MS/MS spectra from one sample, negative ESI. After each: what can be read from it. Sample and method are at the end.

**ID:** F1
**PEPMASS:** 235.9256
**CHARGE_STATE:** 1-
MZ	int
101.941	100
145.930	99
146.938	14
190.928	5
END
Reads as inorganic or metal-containing ion. (p = 0.80). tR 7.9 min. Energy setting: 30.

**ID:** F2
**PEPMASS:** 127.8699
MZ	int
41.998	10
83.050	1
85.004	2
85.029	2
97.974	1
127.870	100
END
No annotation. tR 7.9 min. Energy setting: 30.

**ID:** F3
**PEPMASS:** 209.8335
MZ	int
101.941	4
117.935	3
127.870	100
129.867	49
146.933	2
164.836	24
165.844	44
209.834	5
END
Reads as inorganic or metal-containing ion. (p = 0.80). tR 7.9 min. Energy setting: 30.

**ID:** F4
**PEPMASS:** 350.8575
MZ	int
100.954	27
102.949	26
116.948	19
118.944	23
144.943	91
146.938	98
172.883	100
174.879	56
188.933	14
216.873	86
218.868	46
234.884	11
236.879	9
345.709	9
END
Reads as inorganic or metal-containing ion. (p = 0.80). tR 7.9 min. Energy setting: 30.

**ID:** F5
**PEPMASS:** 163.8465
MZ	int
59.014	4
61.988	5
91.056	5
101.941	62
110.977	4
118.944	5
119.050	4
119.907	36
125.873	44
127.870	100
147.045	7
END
Reads as inorganic or metal-containing ion. (p = 0.80) The spectrum may be mixed. tR 7.9 min. Energy setting: 30.

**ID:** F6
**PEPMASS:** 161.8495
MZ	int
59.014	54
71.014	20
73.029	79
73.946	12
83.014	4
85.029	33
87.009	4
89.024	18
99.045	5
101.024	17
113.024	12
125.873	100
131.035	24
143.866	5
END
Losses from the precursor: HCl to 125.873. tR 7.9 min. Energy setting: 30.

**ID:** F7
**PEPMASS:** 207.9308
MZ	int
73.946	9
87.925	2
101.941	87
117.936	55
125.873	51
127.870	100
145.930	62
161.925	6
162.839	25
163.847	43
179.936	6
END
Reads as inorganic or metal-containing ion. (p = 0.80). tR 7.9 min. Energy setting: 30.

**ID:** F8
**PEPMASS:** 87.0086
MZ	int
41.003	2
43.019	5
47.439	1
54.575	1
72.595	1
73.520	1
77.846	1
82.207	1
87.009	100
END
The ion is C3H3O3-. tR 7.9 min. Energy setting: 30.

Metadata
Organism or sample type: Mus musculus
MS platform: Thermo Orbitrap Exploris 120
Time: 8 weeks
Strain: C57BL/6J
Extract: 80% methanol-water
Treatment: sodium fluoride (gavage)
Material: ileal contents
Dose: 24 mg/kg
Data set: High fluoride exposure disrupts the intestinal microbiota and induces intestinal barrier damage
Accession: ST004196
